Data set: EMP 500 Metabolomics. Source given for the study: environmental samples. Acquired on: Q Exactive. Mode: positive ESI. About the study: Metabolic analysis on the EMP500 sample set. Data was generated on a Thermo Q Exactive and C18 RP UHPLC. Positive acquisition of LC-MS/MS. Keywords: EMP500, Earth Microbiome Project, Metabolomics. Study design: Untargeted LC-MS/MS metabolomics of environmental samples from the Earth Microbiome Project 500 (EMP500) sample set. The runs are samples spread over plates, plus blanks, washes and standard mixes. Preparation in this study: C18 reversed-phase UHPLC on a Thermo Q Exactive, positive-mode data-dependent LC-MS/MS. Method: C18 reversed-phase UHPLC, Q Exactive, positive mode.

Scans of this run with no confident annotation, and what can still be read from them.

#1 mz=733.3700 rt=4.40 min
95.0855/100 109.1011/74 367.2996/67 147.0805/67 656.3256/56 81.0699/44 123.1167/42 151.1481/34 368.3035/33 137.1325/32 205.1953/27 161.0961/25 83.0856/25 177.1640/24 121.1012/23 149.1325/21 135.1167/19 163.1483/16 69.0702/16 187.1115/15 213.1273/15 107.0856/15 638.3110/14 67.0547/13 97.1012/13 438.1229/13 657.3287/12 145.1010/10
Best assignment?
Best ion formula, uncertain: C42H49N6O6+. Estimated probability 0.58.
Peaks: 656.3256: C40H42N5O4+ (loss of C2H7NO2) | 638.3110: C40H40N5O3+ (loss of C2H9NO3) | 438.1229: C31H18O3+• | 367.2996: C26H39O+ | 213.1273: C15H17O+ | 205.1953: C15H25+ | 187.1115: C13H15O+ | 177.1640: C13H21+ | 163.1483: C12H19+ | 161.0961: C11H13O+ | 151.1481: C11H19+ | 149.1325: C11H17+ | 147.0805: C10H11O+ | 145.1010: C11H13+ | 137.1325: C10H17+ | 135.1167: C10H15+ | 123.1167: C9H15+ | 121.1012: C9H13+ | 109.1011: C8H13+ | 107.0856: C8H11+ | 97.1012: C7H13+ | 95.0855: C7H11+ | 83.0856: C6H11+ | 81.0699: C6H9+ | 69.0702: C5H9+ | 67.0547: C5H7+

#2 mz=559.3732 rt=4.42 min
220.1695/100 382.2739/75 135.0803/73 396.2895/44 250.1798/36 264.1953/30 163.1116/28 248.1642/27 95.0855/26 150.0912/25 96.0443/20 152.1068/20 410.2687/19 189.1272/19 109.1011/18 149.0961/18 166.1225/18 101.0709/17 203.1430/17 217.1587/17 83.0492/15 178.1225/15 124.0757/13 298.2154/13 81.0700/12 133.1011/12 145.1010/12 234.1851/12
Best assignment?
Best ion formula, uncertain: C32H51N2O6+. Estimated probability 0.76.
Peaks: 410.2687: C26H36NO3+ (loss of C6H15NO3) | 396.2895: C26H38NO2+ (loss of C6H13NO4) | 382.2739: C25H36NO2+ (loss of C7H15NO4) | 298.2154: C20H28NO+ | 264.1953: C16H26NO2+ | 250.1798: C15H24NO2+ | 248.1642: C15H22NO2+ | 234.1851: C15H24NO+ | 220.1695: C14H22NO+ | 217.1587: C15H21O+ | 203.1430: C14H19O+ | 189.1272: C13H17O+ | 178.1225: C11H16NO+ | 166.1225: C10H16NO+ | 163.1116: C11H15O+ | 152.1068: C9H14NO+ | 150.0912: C9H12NO+ | 149.0961: C10H13O+ | 145.1010: C11H13+ | 135.0803: C9H11O+ | 133.1011: C10H13+ | 124.0757: C7H10NO+ | 109.1011: C8H13+ | 101.0709: C4H9N2O+ | 96.0443: C5H6NO+ | 95.0855: C7H11+ | 83.0492: C5H7O+ | 81.0700: C6H9+

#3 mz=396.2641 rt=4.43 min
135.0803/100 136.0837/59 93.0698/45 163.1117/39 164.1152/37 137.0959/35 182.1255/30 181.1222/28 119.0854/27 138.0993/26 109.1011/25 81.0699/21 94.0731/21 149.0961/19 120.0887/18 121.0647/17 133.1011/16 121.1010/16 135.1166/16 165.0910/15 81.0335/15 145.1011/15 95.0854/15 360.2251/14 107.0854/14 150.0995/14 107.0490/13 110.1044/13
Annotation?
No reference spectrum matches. No formula scored well. Low-mass fragments fit 163.1117 C11H15O+, 149.0961 C10H13O+, 145.1011 C11H13+, 137.0959 C9H13O+, 135.1166 C10H15+, 135.0803 C9H11O+, 133.1011 C10H13+, 121.1010 C9H13+, 121.0647 C8H9O+, 119.0854 C9H11+, 109.1011 C8H13+, 107.0854 C8H11+, 107.0490 C7H7O+, 95.0854 C7H11+, 93.0698 C7H9+, 81.0699 C6H9+, 81.0335 C5H5O+.

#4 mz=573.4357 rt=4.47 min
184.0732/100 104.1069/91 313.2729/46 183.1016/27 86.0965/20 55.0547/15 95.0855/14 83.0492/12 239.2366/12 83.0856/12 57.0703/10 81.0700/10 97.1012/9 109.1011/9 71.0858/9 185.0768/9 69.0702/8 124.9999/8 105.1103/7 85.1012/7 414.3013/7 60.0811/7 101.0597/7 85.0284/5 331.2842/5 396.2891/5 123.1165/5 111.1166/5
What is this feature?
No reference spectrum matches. No formula scored well. Low-mass fragments fit 109.1011 C8H13+, 104.1069 C5H14NO+, 101.0597 C5H9O2+, 97.1012 C7H13+, 95.0855 C7H11+, 86.0965 C5H12N+, 85.1012 C6H13+, 85.0284 C4H5O2+, 83.0856 C6H11+, 83.0492 C5H7O+, 81.0700 C6H9+, 71.0858 C5H11+, 69.0702 C5H9+, 60.0811 C3H10N+, 57.0703 C4H9+, 55.0547 C4H7+.

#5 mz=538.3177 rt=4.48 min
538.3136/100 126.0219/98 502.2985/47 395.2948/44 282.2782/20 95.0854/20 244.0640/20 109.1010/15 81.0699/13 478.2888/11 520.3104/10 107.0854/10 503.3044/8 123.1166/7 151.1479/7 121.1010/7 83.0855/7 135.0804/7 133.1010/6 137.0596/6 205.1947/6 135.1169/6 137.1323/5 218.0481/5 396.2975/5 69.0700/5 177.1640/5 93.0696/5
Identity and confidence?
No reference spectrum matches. Formula candidates: C29H48NO6S+ (96% of fragment height). Under C29H48NO6S+: fragments: 520.3104 C29H46NO5S+, 502.2985 C29H44NO4S+, 395.2948 C27H39O2+, 282.2782 C18H36NO+, 244.0640 C10H14NO4S+, 218.0481 C8H12NO4S+, 205.1947 C15H25+, 177.1640 C13H21+, 151.1479 C11H19+, 137.1323 C10H17+, 137.0596 C8H9O2+, 135.1169 C10H15+, 135.0804 C9H11O+, 133.1010 C10H13+, 126.0219 C2H8NO3S+, 123.1166 C9H15+, 121.1010 C9H13+, 109.1010 C8H13+, 107.0854 C8H11+, 95.0854 C7H11+, 93.0696 C7H9+, 83.0855 C6H11+, 81.0699 C6H9+, 69.0700 C5H9+. Precursor loses 2 H2O to 502.2985.

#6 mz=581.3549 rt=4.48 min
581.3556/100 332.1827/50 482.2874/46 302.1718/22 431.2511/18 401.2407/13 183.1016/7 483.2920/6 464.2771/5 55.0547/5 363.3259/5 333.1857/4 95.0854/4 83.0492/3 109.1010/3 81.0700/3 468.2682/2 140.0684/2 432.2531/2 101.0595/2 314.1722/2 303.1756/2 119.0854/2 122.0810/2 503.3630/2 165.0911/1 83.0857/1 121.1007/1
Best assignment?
Ion C32H50N2NaO6+, likely [M+Na]+ of C32H50N2O6; structure open. Estimated probability 0.77.
Peaks: 581.3556: C32H50N2NaO6+ precursor | 482.2874: C27H41NNaO5+ (loss of C5H9NO) | 464.2771: C27H39NNaO4+ (loss of C5H11NO2) | 431.2511: C22H36N2NaO5+ (loss of C10H14O) | 401.2407: C21H34N2NaO4+ (loss of C11H16O2) | 363.3259: C24H43O2+ | 332.1827: C17H27NNaO4+ | 302.1718: C16H25NNaO3+ | 183.1016: C10H15O3+ | 140.0684: C5H11NNaO2+ | 109.1010: C8H13+ | 95.0854: C7H11+ | 83.0492: C5H7O+ | 81.0700: C6H9+ | 55.0547: C4H7+

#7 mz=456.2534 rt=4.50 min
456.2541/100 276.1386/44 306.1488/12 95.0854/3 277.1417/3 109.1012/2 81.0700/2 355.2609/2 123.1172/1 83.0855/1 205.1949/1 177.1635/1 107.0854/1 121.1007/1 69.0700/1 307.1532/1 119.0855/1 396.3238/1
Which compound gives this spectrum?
Ion C25H39NNaO3S+, likely [M+Na]+ of C25H39NO3S; structure open. Another ion of the same compound would help confirm this. Estimated probability 0.84.
Peaks: 456.2541: C25H39NNaO3S+ precursor | 306.1488: C15H25NNaO2S+ (loss of C10H14O) | 276.1386: C14H23NNaOS+ (loss of C11H16O2) | 109.1012: C8H13+ | 95.0854: C7H11+ | 81.0700: C6H9+

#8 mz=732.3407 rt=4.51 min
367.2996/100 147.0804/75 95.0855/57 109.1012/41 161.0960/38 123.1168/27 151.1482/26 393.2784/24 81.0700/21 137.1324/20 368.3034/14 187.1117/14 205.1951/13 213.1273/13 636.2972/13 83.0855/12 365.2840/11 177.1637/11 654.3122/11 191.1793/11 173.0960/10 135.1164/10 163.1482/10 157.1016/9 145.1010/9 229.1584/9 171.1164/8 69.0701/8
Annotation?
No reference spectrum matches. No formula scored well. Low-mass fragments fit 171.1164 C13H15+, 163.1482 C12H19+, 157.1016 C12H13+, 151.1482 C11H19+, 145.1010 C11H13+, 137.1324 C10H17+, 135.1164 C10H15+, 123.1168 C9H15+, 109.1012 C8H13+, 95.0855 C7H11+, 83.0855 C6H11+, 81.0700 C6H9+, 69.0701 C5H9+.

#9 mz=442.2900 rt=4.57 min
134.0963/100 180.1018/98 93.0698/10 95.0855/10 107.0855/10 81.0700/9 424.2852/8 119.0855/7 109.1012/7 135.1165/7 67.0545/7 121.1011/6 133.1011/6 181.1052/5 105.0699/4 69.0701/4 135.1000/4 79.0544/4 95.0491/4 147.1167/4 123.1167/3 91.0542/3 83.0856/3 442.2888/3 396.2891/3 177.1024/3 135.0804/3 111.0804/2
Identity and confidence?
Best ion formula, uncertain: C22H40N3O6+. Estimated probability 0.69.
Peaks: 442.2888: C22H40N3O6+ precursor | 180.1018: C10H14NO2+ | 135.1165: C10H15+ | 134.0963: C9H12N+ | 133.1011: C10H13+ | 121.1011: C9H13+ | 119.0855: C9H11+ | 109.1012: C8H13+ | 107.0855: C8H11+ | 105.0699: C8H9+ | 95.0855: C7H11+ | 93.0698: C7H9+ | 81.0700: C6H9+ | 79.0544: C6H7+ | 69.0701: C5H9+ | 67.0545: C5H7+

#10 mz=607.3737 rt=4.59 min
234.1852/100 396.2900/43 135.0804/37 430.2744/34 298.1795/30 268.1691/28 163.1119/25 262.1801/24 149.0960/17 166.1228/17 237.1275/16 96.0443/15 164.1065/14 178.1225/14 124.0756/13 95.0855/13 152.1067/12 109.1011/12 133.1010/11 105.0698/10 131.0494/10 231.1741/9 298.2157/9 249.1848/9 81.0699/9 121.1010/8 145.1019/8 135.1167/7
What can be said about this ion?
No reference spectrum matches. Formula candidates: C36H51N2O6+ (100% of fragment height). Low-mass fragments fit 166.1228 C10H16NO+, 163.1119 C11H15O+, 152.1067 C9H14NO+, 149.0960 C10H13O+, 135.1167 C10H15+, 135.0804 C9H11O+, 133.1010 C10H13+, 124.0756 C7H10NO+, 121.1010 C9H13+, 109.1011 C8H13+, 105.0698 C8H9+, 96.0443 C5H6NO+, 95.0855 C7H11+, 81.0699 C6H9+.

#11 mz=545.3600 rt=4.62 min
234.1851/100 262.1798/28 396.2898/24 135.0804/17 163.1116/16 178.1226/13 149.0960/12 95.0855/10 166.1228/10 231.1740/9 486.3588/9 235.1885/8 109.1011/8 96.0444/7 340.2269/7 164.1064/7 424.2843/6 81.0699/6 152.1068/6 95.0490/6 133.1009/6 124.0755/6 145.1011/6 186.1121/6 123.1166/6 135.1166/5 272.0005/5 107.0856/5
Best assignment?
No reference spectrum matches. No formula scored well. Low-mass fragments fit 166.1228 C10H16NO+, 163.1116 C11H15O+, 152.1068 C9H14NO+, 149.0960 C10H13O+, 145.1011 C11H13+, 135.1166 C10H15+, 135.0804 C9H11O+, 133.1009 C10H13+, 124.0755 C7H10NO+, 123.1166 C9H15+, 109.1011 C8H13+, 107.0856 C8H11+, 96.0444 C5H6NO+, 95.0855 C7H11+, 95.0490 C6H7O+, 81.0699 C6H9+.

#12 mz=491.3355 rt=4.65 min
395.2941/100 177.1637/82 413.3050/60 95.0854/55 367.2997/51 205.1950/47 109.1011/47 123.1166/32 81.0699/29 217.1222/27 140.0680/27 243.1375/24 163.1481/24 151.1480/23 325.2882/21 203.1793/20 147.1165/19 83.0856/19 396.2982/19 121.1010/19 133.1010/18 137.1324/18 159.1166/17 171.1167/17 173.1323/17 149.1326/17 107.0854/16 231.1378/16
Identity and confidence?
Ion C29H47O6+, likely [M+H]+ of C29H46O6; structure open. Another ion of the same compound would help confirm this. Estimated probability 0.80.
Peaks: 413.3050: C27H41O3+ (loss of C2H6O3) | 395.2941: C27H39O2+ (loss of C2H8O4) | 367.2997: C26H39O+ (loss of C3H8O5) | 325.2882: C24H37+ (loss of C5H10O6) | 243.1375: C16H19O2+ | 231.1378: C15H19O2+ | 217.1222: C14H17O2+ | 205.1950: C15H25+ | 203.1793: C15H23+ | 177.1637: C13H21+ | 173.1323: C13H17+ | 171.1167: C13H15+ | 163.1481: C12H19+ | 159.1166: C12H15+ | 151.1480: C11H19+ | 149.1326: C11H17+ | 147.1165: C11H15+ | 137.1324: C10H17+ | 133.1010: C10H13+ | 123.1166: C9H15+ | 121.1010: C9H13+ | 109.1011: C8H13+ | 107.0854: C8H11+ | 95.0854: C7H11+ | 83.0856: C6H11+ | 81.0699: C6H9+

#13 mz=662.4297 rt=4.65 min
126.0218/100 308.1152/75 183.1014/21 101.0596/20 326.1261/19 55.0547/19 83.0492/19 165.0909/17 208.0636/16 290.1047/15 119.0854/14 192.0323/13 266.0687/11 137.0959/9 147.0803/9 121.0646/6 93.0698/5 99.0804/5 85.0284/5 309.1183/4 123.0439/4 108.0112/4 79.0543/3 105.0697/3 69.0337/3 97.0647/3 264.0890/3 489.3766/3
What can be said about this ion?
Ion C34H64NO9S+, likely [M+H]+ of C34H63NO9S; structure open. Estimated probability 0.71.
Peaks: 326.1261: C12H24NO7S+ | 308.1152: C12H22NO6S+ | 290.1047: C12H20NO5S+ | 266.0687: C9H16NO6S+ | 208.0636: C7H14NO4S+ | 192.0323: C6H10NO4S+ | 183.1014: C10H15O3+ | 165.0909: C10H13O2+ | 147.0803: C10H11O+ | 137.0959: C9H13O+ | 126.0218: C2H8NO3S+ | 123.0439: C7H7O2+ | 121.0646: C8H9O+ | 119.0854: C9H11+ | 101.0596: C5H9O2+ | 99.0804: C6H11O+ | 93.0698: C7H9+ | 85.0284: C4H5O2+ | 83.0492: C5H7O+ | 55.0547: C4H7+

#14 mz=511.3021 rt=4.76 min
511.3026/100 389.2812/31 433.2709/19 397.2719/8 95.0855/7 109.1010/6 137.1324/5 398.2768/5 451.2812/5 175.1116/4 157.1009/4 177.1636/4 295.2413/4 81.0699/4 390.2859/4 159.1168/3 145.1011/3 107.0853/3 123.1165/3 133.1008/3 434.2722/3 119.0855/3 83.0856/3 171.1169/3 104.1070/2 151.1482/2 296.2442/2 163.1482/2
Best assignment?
Best ion formula, uncertain: C29H44NaO6+. Estimated probability 0.84.
Peaks: 511.3026: C29H44NaO6+ precursor | 451.2812: C27H40NaO4+ (loss of C2H4O2) | 433.2709: C27H38NaO3+ (loss of C2H6O3) | 389.2812: C26H38NaO+ (loss of C3H6O5) | 295.2413: C22H31+ | 177.1636: C13H21+ | 175.1116: C12H15O+ | 171.1169: C13H15+ | 163.1482: C12H19+ | 159.1168: C12H15+ | 157.1009: C12H13+ | 151.1482: C11H19+ | 145.1011: C11H13+ | 137.1324: C10H17+ | 133.1008: C10H13+ | 123.1165: C9H15+ | 119.0855: C9H11+ | 109.1010: C8H13+ | 107.0853: C8H11+ | 95.0855: C7H11+ | 83.0856: C6H11+ | 81.0699: C6H9+

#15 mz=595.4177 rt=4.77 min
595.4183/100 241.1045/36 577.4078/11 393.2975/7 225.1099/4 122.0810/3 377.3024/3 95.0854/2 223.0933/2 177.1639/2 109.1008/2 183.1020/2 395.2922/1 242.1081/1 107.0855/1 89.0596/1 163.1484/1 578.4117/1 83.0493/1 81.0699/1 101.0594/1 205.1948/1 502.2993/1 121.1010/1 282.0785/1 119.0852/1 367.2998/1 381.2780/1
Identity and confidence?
Ion C32H60NaO8+, likely [M+Na]+ of C32H60O8; structure open. Estimated probability 0.79.
Peaks: 595.4183: C32H60NaO8+ precursor | 577.4078: C32H58NaO7+ (loss of H2O) | 393.2975: C22H42NaO4+ | 377.3024: C22H42NaO3+ | 241.1045: C10H18NaO5+ | 225.1099: C10H18NaO4+ | 223.0933: C10H16NaO4+ | 183.1020: C10H15O3+ | 177.1639: C13H21+ | 109.1008: C8H13+ | 95.0854: C7H11+

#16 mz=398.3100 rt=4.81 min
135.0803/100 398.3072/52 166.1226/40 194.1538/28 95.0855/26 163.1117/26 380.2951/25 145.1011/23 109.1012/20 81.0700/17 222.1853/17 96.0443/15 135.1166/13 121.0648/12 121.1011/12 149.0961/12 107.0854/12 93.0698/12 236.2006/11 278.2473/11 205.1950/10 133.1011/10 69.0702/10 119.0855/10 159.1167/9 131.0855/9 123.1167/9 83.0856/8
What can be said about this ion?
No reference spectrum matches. No formula scored well. Low-mass fragments fit 166.1226 C10H16NO+, 163.1117 C11H15O+, 159.1167 C12H15+, 149.0961 C10H13O+, 145.1011 C11H13+, 135.1166 C10H15+, 135.0803 C9H11O+, 133.1011 C10H13+, 131.0855 C10H11+, 123.1167 C9H15+, 121.1011 C9H13+, 121.0648 C8H9O+, 119.0855 C9H11+, 109.1012 C8H13+, 107.0854 C8H11+, 96.0443 C5H6NO+, 95.0855 C7H11+, 93.0698 C7H9+, 83.0856 C6H11+, 81.0700 C6H9+, 69.0702 C5H9+.

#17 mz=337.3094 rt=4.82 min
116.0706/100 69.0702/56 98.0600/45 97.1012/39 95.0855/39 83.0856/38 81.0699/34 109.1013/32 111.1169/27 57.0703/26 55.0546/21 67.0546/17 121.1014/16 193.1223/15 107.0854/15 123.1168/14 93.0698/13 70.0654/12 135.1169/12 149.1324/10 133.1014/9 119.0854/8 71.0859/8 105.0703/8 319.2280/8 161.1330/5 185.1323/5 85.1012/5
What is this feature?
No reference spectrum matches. No formula scored well. Low-mass fragments fit 149.1324 C11H17+, 135.1169 C10H15+, 133.1014 C10H13+, 123.1168 C9H15+, 121.1014 C9H13+, 119.0854 C9H11+, 116.0706 C5H10NO2+, 111.1169 C8H15+, 109.1013 C8H13+, 107.0854 C8H11+, 105.0703 C8H9+, 98.0600 C5H8NO+, 97.1012 C7H13+, 95.0855 C7H11+, 93.0698 C7H9+, 83.0856 C6H11+, 81.0699 C6H9+, 71.0859 C5H11+, 70.0654 C4H8N+, 69.0702 C5H9+, 67.0546 C5H7+, 57.0703 C4H9+, 55.0546 C4H7+.

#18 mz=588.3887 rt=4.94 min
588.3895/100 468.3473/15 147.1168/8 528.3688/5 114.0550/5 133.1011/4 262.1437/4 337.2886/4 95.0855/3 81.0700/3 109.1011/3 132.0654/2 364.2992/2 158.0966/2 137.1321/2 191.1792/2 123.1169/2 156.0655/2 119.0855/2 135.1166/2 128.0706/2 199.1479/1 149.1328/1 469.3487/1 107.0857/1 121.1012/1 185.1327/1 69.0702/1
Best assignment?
Ion C34H54NO7+, likely [M+H]+ of C34H53NO7; structure open. Estimated probability 0.83.
Peaks: 588.3895: C34H54NO7+ precursor | 528.3688: C32H50NO5+ (loss of C2H4O2) | 468.3473: C30H46NO3+ (loss of C4H8O4) | 364.2992: C26H38N+ | 337.2886: C25H37+ | 262.1437: C15H20NO3+ | 199.1479: C15H19+ | 191.1792: C14H23+ | 185.1327: C14H17+ | 158.0966: C11H12N+ | 156.0655: C7H10NO3+ | 149.1328: C11H17+ | 147.1168: C11H15+ | 137.1321: C10H17+ | 135.1166: C10H15+ | 133.1011: C10H13+ | 132.0654: C5H10NO3+ | 128.0706: C6H10NO2+ | 123.1169: C9H15+ | 121.1012: C9H13+ | 119.0855: C9H11+ | 114.0550: C5H8NO2+ | 109.1011: C8H13+ | 107.0857: C8H11+ | 95.0855: C7H11+ | 81.0700: C6H9+ | 69.0702: C5H9+

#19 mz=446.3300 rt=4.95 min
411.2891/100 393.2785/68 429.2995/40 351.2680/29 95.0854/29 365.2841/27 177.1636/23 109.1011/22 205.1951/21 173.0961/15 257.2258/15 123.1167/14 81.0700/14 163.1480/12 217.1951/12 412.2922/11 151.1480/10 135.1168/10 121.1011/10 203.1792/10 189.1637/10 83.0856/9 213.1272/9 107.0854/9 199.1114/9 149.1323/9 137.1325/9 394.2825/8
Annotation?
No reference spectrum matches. No formula scored well. Low-mass fragments fit 163.1480 C12H19+, 151.1480 C11H19+, 149.1323 C11H17+, 137.1325 C10H17+, 135.1168 C10H15+, 123.1167 C9H15+, 121.1011 C9H13+, 109.1011 C8H13+, 107.0854 C8H11+, 95.0854 C7H11+, 83.0856 C6H11+, 81.0700 C6H9+.
